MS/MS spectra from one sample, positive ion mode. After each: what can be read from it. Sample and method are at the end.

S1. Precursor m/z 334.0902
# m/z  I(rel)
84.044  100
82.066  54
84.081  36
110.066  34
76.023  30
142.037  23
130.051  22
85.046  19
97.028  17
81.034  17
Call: By mass alone: 84.081 C5H10N+, 82.066 C5H8N+. It comes off at 2.3 min.

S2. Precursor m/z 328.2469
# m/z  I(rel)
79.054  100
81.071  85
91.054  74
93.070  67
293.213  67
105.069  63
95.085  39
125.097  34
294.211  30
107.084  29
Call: Ion formula probably C18H34NO4+. Confidence 0.55. It comes off at 3.5 min.
Fragment ions: m/z 79.054 C6H7+; m/z 81.071 C6H9+; m/z 91.054 C7H7+; m/z 93.070 C7H9+; m/z 95.085 C7H11+; m/z 105.069 C8H9+; m/z 125.097 C8H13O+; m/z 293.213 C18H29O3+

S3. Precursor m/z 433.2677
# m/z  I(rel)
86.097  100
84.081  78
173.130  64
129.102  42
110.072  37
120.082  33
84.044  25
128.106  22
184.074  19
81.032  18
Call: Formula candidates: C24H37N2O5+, score 0.09. By mass alone: 120.082 C8H10N+, 86.097 C5H12N+, 84.081 C5H10N+. It comes off at 2.4 min.

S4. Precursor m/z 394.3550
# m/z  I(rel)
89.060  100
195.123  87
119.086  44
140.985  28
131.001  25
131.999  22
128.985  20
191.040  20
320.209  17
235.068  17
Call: By mass alone: 119.086 C9H11+, 89.060 C4H9O2+. It comes off at 3.9 min.

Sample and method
Organism: Mus musculus
Acquired on: maXis
Study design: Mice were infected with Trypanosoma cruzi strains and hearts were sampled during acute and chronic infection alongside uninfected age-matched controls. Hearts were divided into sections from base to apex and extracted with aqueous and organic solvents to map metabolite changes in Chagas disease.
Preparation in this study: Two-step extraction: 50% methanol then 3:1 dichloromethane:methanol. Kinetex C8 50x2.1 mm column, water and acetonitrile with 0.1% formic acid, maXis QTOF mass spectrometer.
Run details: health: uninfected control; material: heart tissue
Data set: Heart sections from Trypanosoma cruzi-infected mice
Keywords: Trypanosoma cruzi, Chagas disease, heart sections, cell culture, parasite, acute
